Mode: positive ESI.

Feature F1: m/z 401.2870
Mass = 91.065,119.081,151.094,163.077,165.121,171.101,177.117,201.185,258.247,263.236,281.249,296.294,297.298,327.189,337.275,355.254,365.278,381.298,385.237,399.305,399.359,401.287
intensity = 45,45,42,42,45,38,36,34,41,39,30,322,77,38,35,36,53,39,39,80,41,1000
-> Ion formula C20H42NaO6+; adduct and structure open. This ion alone may not settle the call. Retention time: 6.0 min.

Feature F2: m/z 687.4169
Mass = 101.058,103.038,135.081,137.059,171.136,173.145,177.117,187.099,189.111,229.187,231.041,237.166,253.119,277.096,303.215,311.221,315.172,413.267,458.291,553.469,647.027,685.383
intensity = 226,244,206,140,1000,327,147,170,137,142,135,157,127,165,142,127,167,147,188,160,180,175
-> Low-mass fragments fit 135.081 C9H11O+, 103.038 C4H7O3+. Retention time: 5.1 min.

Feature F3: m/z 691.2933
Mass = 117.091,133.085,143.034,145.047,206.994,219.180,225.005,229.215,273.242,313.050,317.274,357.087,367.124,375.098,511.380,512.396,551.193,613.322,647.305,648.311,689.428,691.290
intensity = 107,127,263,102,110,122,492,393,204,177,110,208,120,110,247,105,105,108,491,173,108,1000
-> Candidate ion formulas, none certain: C37H47N4O5S2+, score 0.12. Losses from the precursor: CO2 to 647.305. Retention time: 5.4 min.

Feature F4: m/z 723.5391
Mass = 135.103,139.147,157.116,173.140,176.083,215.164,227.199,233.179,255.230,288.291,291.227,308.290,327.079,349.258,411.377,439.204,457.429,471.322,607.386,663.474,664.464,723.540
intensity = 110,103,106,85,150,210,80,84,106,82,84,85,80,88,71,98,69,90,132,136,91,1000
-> Losses from the precursor: C3H9N to 664.464. Low-mass fragments fit 139.147 C10H19+. Retention time: 9.7 min.

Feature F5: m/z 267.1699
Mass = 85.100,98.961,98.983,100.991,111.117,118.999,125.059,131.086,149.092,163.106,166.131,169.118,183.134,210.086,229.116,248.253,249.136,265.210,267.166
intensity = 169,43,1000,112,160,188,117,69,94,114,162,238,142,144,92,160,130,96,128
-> Ion formula C12H28O4P+; adduct and structure open. A better scan would help confirm this. Retention time: 5.2 min.

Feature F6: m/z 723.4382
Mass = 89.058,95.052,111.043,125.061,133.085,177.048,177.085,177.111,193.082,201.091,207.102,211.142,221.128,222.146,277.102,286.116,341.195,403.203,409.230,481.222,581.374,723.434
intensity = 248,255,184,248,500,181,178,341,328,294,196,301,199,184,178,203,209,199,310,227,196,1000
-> Best ion formula, uncertain: C32H67O17+. A better scan would help confirm this. Retention time: 3.2 min.

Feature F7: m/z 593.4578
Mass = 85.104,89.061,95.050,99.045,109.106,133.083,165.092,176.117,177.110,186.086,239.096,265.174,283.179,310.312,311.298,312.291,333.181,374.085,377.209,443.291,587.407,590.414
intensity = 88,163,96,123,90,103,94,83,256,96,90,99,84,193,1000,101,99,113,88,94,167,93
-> Ion formula C32H65O9+; adduct and structure open. A better scan would help confirm this. Much of the strong signal is not assigned to this ion. Retention time: 8.2 min.

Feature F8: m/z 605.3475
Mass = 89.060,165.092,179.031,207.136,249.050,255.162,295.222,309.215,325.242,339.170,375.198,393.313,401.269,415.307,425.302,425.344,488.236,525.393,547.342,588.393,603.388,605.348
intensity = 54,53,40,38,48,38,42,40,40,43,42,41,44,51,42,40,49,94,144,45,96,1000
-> Losses from the precursor: SO3 to 525.393. Low-mass fragments fit 89.060 C4H9O2+. Retention time: 5.7 min.

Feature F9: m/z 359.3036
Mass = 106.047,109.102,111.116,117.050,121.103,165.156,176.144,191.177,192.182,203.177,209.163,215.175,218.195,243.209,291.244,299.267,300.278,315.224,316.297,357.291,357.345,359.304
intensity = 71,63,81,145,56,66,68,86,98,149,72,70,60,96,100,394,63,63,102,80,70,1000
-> Best ion formula, uncertain: C23H39N2O+. A better scan would help confirm this. Retention time: 6.8 min.

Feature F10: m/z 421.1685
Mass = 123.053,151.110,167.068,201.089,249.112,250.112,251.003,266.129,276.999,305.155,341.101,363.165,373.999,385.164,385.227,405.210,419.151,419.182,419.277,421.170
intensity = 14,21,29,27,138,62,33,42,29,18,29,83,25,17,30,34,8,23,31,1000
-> Candidate ion formulas, none certain: C23H25N4O2S+, score 0.14. Retention time: 2.5 min.

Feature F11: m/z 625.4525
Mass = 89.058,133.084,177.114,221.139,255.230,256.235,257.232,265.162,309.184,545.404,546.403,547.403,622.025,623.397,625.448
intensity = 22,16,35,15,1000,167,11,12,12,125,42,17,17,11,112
ion = -,-,-,-,C16H31O2+,-,-,-,-,C30H57O8+,-,-,-,-,C32H65O11+ precursor
-> [M+H]+ of C32H64O11; a weak lead is CCCCCCCCCCCCCC(=O)OCCOCCOCCOCCOCCOCCOCCOCCOCCO or something close to it. Estimated probability 0.50. Retention time: 7.0 min.
Ranked candidates for C32H64O11 [M+H]+: CCCCCCCCCCCCCC(=O)OCCOCCOCCOCCOCCOCCOCCOCCOCCO, p=0.50 | none of these, p=0.50

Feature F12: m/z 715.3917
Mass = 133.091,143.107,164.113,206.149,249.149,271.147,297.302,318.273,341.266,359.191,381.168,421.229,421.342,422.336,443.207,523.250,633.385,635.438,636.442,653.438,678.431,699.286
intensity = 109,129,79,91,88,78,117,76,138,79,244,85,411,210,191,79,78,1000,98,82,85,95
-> Losses from the precursor: SO3 to 635.438. Low-mass fragments fit 143.107 C8H15O2+. Retention time: 5.9 min.

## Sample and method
Species: Homo sapiens
MS platform: maXis
Preparation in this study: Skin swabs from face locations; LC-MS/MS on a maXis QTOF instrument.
Treatment: Colgate facial cleanser
Time: day 1, 4 hours after first use
Material: facial skin swab
Study: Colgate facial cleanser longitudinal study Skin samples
